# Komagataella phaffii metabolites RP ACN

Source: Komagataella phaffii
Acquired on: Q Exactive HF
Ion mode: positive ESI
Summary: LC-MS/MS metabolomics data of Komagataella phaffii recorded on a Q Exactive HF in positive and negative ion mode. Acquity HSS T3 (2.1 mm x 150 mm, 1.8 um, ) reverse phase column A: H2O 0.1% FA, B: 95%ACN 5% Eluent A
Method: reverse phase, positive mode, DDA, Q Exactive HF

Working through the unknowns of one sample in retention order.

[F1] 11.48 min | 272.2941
57.070  0.040 (C4H9+) | 58.065  0.075 (C3H8N+) | 71.085  0.027 (C5H11+) | 72.081  0.092 (C4H10N+) | 90.091  0.099 (C4H12NO+) | 104.071  0.053 | 230.139  0.013 | 242.247  0.011 (C15H32NO+) | 254.247  0.041 | 272.294  1.000 (precursor)
Annotation: Ion C17H38NO+, likely [M+H]+ of C17H37NO; structure open.

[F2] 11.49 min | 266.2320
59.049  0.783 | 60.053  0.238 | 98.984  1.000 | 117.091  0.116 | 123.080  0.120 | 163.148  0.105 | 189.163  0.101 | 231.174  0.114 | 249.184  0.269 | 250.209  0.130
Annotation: Ion C13H32NO4+, likely [M+NH4]+ of C13H28O4; structure open. Much of the strong signal is not assigned to this ion.

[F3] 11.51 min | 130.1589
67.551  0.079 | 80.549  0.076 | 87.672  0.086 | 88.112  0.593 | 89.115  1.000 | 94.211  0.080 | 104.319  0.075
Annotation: The ion is C8H20N+. Much of the strong signal is not assigned to this ion.

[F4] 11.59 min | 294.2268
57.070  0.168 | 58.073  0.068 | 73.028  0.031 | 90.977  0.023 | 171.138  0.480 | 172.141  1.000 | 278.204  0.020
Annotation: Tentative composition C14H32NO5+. Another ion of the same compound would help confirm this. Much of the strong signal is not assigned to this ion.

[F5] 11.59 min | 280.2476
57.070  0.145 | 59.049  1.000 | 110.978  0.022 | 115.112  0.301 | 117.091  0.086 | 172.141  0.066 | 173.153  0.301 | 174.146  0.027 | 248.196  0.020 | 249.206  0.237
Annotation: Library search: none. Formula: undetermined. Precursor loses CH5N to 249.206. Fragments with one fitting formula: 59.049 C3H7O+, 57.070 C4H9+.

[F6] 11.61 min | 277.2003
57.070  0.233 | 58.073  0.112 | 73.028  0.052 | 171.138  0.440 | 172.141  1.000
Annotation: Ion C14H29O5+, likely [M+H]+ of C14H28O5; structure open. Much of the strong signal is not assigned to this ion.

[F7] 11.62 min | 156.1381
57.070  0.026 | 58.065  1.000 (C3H8N+) | 59.049  0.111 (C3H7O+) | 83.049  0.093 (C5H7O+) | 128.107  0.025 | 142.050  0.128 | 156.138  0.345 (precursor)
Annotation: [M+H]+ of C9H17NO, probably Triacetonamine, CC1(C)CC(=O)CC(C)(C)N1.
Possible structures for C9H17NO [M+H]+ (probability): Triacetonamine, CC1(C)CC(=O)CC(C)(C)N1 (79%); something else (21%)

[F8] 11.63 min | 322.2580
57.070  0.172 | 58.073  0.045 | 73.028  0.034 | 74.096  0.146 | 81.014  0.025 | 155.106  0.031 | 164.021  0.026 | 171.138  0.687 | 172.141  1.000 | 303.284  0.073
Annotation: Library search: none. Formula: undetermined. Fragments with one fitting formula: 74.096 C4H12N+, 57.070 C4H9+.
